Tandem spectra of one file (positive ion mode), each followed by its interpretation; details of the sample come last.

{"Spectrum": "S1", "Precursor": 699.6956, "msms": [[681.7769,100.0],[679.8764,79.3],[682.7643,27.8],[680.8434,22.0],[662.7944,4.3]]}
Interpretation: Likely inorganic or metal-containing ion. RT 296 s.

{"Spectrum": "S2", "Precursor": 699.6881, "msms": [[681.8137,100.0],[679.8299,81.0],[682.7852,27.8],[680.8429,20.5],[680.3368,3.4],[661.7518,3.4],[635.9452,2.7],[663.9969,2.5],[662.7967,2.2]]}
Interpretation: Likely inorganic or metal-containing ion. RT 302 s.

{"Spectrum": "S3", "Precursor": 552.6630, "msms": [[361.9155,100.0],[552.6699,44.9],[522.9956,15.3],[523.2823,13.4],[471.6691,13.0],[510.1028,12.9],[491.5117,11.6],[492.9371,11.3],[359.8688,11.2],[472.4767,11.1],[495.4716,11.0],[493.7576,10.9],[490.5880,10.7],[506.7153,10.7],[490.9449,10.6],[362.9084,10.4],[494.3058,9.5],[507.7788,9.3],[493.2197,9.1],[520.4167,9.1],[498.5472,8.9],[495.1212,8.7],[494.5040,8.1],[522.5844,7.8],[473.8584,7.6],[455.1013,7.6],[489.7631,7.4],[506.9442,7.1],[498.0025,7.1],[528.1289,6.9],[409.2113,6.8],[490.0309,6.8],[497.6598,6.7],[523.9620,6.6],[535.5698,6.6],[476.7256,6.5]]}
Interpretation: Likely inorganic or metal-containing ion. RT 1138 s.

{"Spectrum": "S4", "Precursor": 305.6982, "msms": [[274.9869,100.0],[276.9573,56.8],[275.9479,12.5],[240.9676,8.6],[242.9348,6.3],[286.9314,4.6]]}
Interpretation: Likely inorganic or metal-containing ion. RT 296 s.

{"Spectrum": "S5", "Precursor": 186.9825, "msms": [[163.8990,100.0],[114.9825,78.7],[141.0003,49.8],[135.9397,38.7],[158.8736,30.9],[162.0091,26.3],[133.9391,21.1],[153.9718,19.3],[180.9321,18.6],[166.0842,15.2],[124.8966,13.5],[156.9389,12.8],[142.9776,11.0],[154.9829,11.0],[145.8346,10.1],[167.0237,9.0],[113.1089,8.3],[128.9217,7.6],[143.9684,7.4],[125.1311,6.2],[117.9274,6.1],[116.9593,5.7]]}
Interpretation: Likely inorganic or metal-containing ion. RT 1159 s.

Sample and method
Organism or sample type: Fungi
Instrument: amaZon X
Preparation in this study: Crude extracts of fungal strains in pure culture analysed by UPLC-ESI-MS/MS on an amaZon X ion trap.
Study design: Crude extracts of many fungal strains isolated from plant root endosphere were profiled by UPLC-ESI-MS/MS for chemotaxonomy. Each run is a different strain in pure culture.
Sample metadata: material: crude extract of pure fungal culture; method: UPLC-ESI-MS/MS, amaZon X; setting: root endosphere isolate
Project: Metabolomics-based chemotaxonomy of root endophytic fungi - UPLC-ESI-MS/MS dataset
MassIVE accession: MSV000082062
